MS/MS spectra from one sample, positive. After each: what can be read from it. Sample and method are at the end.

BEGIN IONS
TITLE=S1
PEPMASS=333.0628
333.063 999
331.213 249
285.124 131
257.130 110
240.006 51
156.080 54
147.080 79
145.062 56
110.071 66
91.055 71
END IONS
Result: Composition C12H14N4NaO4S+; not identified further. Another ion of the same compound would help confirm this. RT = 4.5 min

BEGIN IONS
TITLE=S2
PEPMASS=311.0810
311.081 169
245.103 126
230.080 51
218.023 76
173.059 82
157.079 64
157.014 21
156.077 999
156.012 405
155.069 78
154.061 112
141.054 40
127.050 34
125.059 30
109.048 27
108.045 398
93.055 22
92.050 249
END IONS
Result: Likely Sulfadimethoxine, COc1cc(NS(=O)(=O)c2ccc(N)cc2)nc(OC)n1 (C12H14N4O4S, [M+H]+). Confidence 0.79. RT = 4.5 min.
Structure candidates for C12H14N4O4S [M+H]+, most likely first: Sulfadimethoxine, COc1cc(NS(=O)(=O)c2ccc(N)cc2)nc(OC)n1: 0.79; sulphamoprine, COc1cc(OC)nc(NS(=O)(=O)c2ccc(N)cc2)n1: 0.09; Sulfadoxine, COc1ncnc(NS(=O)(=O)c2ccc(N)cc2)c1OC: 0.05; none of these: 0.07
Peaks: 311.081 precursor; 245.103 C12H13N4O2+ loss of H2O2S; 218.023 C6H8N3O4S+ (piece *S(=O)(=O)Nc1cc(OC)nc(OC)n1); 156.077 C6H10N3O2+ (piece *Nc1cc(OC)nc(OC)n1); 156.012 C6H6NO2S+ (piece *S(=O)(=O)c1ccc(N)cc1); 154.061 C6H8N3O2+ (piece *Nc1cc(OC)nc(OC)n1); 108.045 C6H6NO+; 92.050 C6H6N+ (piece *c1ccc(N)cc1)

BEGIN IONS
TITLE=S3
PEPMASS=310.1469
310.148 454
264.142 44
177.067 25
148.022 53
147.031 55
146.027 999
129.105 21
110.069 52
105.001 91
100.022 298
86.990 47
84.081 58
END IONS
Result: Ion formula probably C16H24NO3S+. This scan alone may not settle the call. Confidence 0.71. RT = 3.4 min.
Structure candidates for C16H23NO3S [M+H]+, most likely first: CCC(C)(C)c1ccc(OCC2NC(C(=O)O)CS2)cc1: 0.21; Cc1ccc(C(C)(C)C)c(OCC2NC(C(=O)O)CS2)c1: 0.04; none of these: 0.75
Peaks: 310.148 precursor; 264.142 C15H22NOS+ loss of CH2O2; 148.022 C8H6NS+; 146.027 C5H8NO2S+; 105.001 C3H5O2S+; 100.022 C4H6NS+; 86.990 C3H3OS+; 84.081 C5H10N+

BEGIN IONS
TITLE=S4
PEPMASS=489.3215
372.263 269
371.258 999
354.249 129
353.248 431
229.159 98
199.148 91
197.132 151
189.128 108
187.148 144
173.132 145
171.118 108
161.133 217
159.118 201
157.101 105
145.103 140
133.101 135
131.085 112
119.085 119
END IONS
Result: Composition C29H45O6+; not identified further. This scan alone may not settle the call. Confidence 0.91. RT = 5.0 min.
Structure candidates for C29H44O6 [M+H]+, most likely first: CC1(C)CCC2(C(=O)O)CCC3=C(CCC4C3(C)CCC3C4(C)CC(O)C(O)C3(C)C(=O)O)C2C1: 0.17; none of these: 0.83
Peaks: 371.258 C24H35O3+; 353.248 C24H33O2+; 229.159 C16H21O+; 199.148 C15H19+; 197.132 C15H17+; 189.128 C13H17O+; 187.148 C14H19+; 173.132 C13H17+; 161.133 C12H17+; 157.101 C12H13+; 133.101 C10H13+; 131.085 C10H11+; 119.085 C9H11+

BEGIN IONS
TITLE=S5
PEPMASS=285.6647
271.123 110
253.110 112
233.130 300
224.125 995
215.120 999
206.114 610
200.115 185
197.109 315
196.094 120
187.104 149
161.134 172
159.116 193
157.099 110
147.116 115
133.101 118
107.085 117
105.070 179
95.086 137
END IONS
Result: No confident formula. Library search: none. RT = 5.3 min

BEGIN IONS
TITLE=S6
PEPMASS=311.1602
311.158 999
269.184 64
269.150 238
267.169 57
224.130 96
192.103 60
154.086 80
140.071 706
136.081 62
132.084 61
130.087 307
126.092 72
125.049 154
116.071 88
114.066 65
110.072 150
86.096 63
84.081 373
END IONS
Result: Likely formula C15H22N2O5 ([M+H]+, ion C15H23N2O5+). Confidence 0.83. RT = 3.2 min.
Peaks: 269.150 C13H21N2O4+ loss of C2H2O; 267.169 C14H23N2O3+ loss of CO2; 192.103 C11H14NO2+; 154.086 C8H12NO2+; 140.071 C7H10NO2+; 130.087 C6H12NO2+; 126.092 C7H12NO+; 116.071 C5H10NO2+; 86.096 C5H12N+; 84.081 C5H10N+

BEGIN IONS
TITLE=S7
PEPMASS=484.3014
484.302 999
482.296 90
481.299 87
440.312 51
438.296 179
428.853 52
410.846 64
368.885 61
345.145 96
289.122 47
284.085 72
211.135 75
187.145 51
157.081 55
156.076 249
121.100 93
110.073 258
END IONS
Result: Losses from the precursor: CO2 to 440.312, CH2O2 to 438.296. By mass alone: 156.076 C6H10N3O2+. No confident formula. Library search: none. RT = 4.5 min

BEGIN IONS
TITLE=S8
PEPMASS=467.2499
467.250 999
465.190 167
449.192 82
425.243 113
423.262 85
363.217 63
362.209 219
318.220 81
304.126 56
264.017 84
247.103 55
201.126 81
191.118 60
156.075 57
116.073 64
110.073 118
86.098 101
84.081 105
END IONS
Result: Losses from the precursor: CO2 to 423.262. By mass alone: 84.081 C5H10N+. Often a marker: 84.081 (lysine or pipecolate immonium); isomers are possible. No confident formula. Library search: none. RT = 3.4 min

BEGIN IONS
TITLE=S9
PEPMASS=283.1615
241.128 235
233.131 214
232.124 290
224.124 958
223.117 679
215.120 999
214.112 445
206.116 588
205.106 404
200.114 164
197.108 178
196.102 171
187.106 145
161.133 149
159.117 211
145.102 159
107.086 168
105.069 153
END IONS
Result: No confident formula. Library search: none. RT = 5.4 min

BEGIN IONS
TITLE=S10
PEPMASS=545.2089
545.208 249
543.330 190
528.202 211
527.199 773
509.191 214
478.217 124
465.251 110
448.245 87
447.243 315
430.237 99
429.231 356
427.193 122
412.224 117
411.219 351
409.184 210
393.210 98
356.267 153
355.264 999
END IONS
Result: Losses from the precursor: H2O to 527.199, SO3 to 465.251. No confident formula. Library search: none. RT = 5.1 min

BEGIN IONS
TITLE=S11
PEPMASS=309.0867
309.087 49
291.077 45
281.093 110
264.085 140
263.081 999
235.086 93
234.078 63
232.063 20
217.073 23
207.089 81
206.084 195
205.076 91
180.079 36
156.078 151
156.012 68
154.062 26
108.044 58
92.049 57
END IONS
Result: Likely Flazin, O=C(O)c1cc2c([nH]c3ccccc32)c(-c2ccc(CO)o2)n1 (C17H12N2O4, [M+H]+). Likely class: Harmala alkaloids. Confidence 0.80. RT = 4.7 min.
Structure candidates for C17H12N2O4 [M+H]+, most likely first: Flazin, O=C(O)c1cc2c([nH]c3ccccc32)c(-c2ccc(CO)o2)n1: 0.80; none of these: 0.20
Peaks: 309.087 precursor; 291.077 C17H11N2O3+ loss of H2O; 281.093 C16H13N2O3+ loss of CO; 263.081 C16H11N2O2+ loss of CH2O2; 235.086 C15H11N2O+ loss of C2H2O3; 206.084 C14H10N2+•; 205.076 C14H9N2+; 108.044 C6H6NO+; 92.049 C6H6N+

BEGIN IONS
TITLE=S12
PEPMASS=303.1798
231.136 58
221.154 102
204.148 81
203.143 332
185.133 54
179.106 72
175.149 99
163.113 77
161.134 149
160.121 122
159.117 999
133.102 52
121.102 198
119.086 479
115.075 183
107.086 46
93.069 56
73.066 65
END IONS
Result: Ion formula probably C15H27O6+. Confidence 0.75. RT = 4.0 min.
Peaks: 221.154 C14H21O2+ loss of CH6O4; 203.143 C14H19O+; 185.133 C14H17+; 175.149 C13H19+; 163.113 C11H15O+; 159.117 C12H15+; 133.102 C10H13+; 121.102 C9H13+; 119.086 C9H11+; 115.075 C6H11O2+; 107.086 C8H11+; 93.069 C7H9+

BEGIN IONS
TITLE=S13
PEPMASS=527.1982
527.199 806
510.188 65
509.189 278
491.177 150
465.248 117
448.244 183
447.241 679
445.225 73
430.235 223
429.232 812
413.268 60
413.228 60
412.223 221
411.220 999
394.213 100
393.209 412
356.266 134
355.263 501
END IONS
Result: Losses from the precursor: H2O to 509.189, 2 H2O to 491.177, SO3 to 447.241. No confident formula. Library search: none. RT = 5.1 min

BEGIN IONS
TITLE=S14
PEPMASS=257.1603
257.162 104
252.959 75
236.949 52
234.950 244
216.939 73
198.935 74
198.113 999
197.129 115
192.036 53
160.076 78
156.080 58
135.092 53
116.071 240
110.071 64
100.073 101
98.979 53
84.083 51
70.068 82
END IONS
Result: By mass alone: 135.092 C8H11N2+, 116.071 C5H10NO2+, 110.071 C5H8N3+. No confident formula. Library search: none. RT = 3.1 min

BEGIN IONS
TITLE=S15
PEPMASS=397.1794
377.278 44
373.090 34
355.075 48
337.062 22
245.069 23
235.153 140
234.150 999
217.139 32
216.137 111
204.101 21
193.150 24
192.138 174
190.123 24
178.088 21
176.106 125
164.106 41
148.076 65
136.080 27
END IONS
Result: Ion formula probably C19H29N2O5S+. Confidence 0.81. RT = 4.2 min.
Peaks: 234.150 C14H20NO2+; 216.137 C14H18NO+; 192.138 C12H18NO+; 148.076 C9H10NO+

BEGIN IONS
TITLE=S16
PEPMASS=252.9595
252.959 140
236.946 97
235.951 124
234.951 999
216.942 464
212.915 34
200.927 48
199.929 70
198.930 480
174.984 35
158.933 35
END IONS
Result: Reads as inorganic or metal-containing ion. Confidence 0.80. RT = 2.5 min

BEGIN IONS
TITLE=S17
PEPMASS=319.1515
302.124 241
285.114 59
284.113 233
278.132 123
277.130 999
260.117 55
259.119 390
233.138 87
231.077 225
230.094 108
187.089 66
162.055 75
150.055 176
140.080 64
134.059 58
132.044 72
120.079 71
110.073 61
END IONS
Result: Ion formula probably C14H19N6O3+. This scan alone may not settle the call. Confidence 0.75. RT = 3.4 min.
Peaks: 302.124 C14H16N5O3+ loss of NH3; 284.113 C14H14N5O2+ loss of H2O + NH3; 277.130 C13H17N4O3+ loss of CH2N2; 259.119 C13H15N4O2+ loss of CH4N2O; 231.077 C12H11N2O3+ loss of C2H8N4; 162.055 C9H8NO2+; 150.055 C8H8NO2+; 132.044 C8H6NO+

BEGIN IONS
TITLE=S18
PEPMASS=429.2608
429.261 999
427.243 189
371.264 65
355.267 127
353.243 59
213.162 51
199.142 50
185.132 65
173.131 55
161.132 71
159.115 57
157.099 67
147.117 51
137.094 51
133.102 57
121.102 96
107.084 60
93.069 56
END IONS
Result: Ion formula probably C24H38NaO5+. RT = 5.4 min

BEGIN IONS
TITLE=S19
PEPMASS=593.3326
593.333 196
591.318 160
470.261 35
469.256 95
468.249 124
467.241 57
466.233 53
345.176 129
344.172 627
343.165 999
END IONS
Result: Likely formula C33H44N4O6 ([M+H]+, ion C33H45N4O6+). Confidence 0.88. RT = 4.6 min.
Structure candidates for C33H44N4O6 [M+H]+, most likely first: CCC1=C(C)C(=O)NC1CC1=NC(=Cc2[nH]c(CC3NC(=O)C(CC)C3C)c(C)c2CCC(=O)O)C(CCC(=O)O)=C1C (in silico): 0.12; CCC=C(C)C(Cc1[nH]c(C=C2N=C(CC3NC(=O)C(C)=C3CC)C(C)=C2CCC(=O)O)c(CCC(=O)O)c1C)NC=O: 0.04; none of these: 0.84
Peaks: 593.333 precursor; 468.249 C26H34N3O5+; 467.241 C28H35O6+; 466.233 C26H32N3O5+; 344.172 C19H24N2O4+•; 343.165 C19H23N2O4+

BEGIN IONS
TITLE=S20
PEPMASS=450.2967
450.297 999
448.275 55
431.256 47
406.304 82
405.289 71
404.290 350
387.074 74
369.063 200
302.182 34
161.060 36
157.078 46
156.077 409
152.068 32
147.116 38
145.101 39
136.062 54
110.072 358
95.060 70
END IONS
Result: Likely formula C24H39N3O5 ([M+H]+, ion C24H40N3O5+). Confidence 0.79. RT = 4.7 min.
Peaks: 450.297 precursor; 406.304 C23H40N3O3+ loss of CO2; 404.290 C23H38N3O3+ loss of CH2O2; 161.060 C10H9O2+; 156.077 C6H10N3O2+; 152.068 C3H10N3O4+; 145.101 C11H13+; 110.072 C5H8N3+; 95.060 C5H7N2+

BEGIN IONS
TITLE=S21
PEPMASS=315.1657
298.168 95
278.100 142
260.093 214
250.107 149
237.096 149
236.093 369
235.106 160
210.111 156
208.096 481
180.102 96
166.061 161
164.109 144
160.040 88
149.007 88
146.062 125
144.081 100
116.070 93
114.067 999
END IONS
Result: By mass alone: 144.081 C10H10N+, 116.070 C5H10NO2+. No confident formula. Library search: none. RT = 3.5 min

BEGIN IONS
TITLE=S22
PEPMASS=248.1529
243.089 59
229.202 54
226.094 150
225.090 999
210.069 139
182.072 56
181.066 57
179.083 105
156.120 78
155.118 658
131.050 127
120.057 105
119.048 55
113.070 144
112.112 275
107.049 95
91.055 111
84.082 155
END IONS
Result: By mass alone: 155.118 C8H15N2O+, 112.112 C7H14N+. No confident formula. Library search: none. RT = 3.6 min

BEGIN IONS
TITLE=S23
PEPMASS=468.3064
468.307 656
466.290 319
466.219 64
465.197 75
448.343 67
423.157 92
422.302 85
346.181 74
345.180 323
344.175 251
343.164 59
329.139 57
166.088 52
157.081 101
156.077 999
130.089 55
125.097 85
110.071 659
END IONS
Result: Ion formula probably C24H42N3O6+. This scan alone may not settle the call. Confidence 0.79. RT = 4.5 min.
Peaks: 468.307 precursor; 422.302 C23H40N3O4+ loss of CH2O2; 156.077 C6H10N3O2+; 125.097 C8H13O+; 110.071 C5H8N3+

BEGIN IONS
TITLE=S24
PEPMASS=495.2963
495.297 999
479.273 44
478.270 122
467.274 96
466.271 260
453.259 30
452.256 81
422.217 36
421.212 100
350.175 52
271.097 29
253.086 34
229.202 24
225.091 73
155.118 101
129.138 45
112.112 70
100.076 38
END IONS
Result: Likely formula C28H38N4O4 ([M+H]+, ion C28H39N4O4+). Likely class: Macrolactams. Confidence 0.77. RT = 3.6 min.
Structure candidates for C28H38N4O4 [M+H]+, most likely first: O=C1CC2NCCCNCCCCN(CCCN1)C(=O)CCc1ccc(O)c(c1)Oc1ccc2cc1 (in silico): 0.17; none of these: 0.83
Peaks: 495.297 precursor; 478.270 C28H36N3O4+ loss of NH3; 466.271 C27H36N3O4+ loss of CH3N; 452.256 C26H34N3O4+ loss of C2H5N; 421.212 C25H29N2O4+ loss of C3H10N2; 350.175 C22H24NO3+; 253.086 C16H13O3+; 229.202 C11H25N4O+; 225.091 C15H13O2+; 155.118 C8H15N2O+; 129.138 C7H17N2+; 112.112 C7H14N+; 100.076 C5H10NO+

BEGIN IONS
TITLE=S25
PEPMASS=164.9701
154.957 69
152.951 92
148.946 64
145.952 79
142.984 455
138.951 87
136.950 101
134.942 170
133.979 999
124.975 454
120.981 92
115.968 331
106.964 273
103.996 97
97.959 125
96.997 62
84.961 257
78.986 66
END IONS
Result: Reads as inorganic or metal-containing ion. Confidence 0.80. RT = 2.5 min

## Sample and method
Organism: Mus musculus
Acquired on: maXis
Preparation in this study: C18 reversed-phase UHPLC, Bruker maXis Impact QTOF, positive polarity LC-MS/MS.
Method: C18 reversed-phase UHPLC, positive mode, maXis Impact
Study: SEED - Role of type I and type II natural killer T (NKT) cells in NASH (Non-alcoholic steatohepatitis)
Keywords: metabolomics, Non-alcoholic steatohepatitis
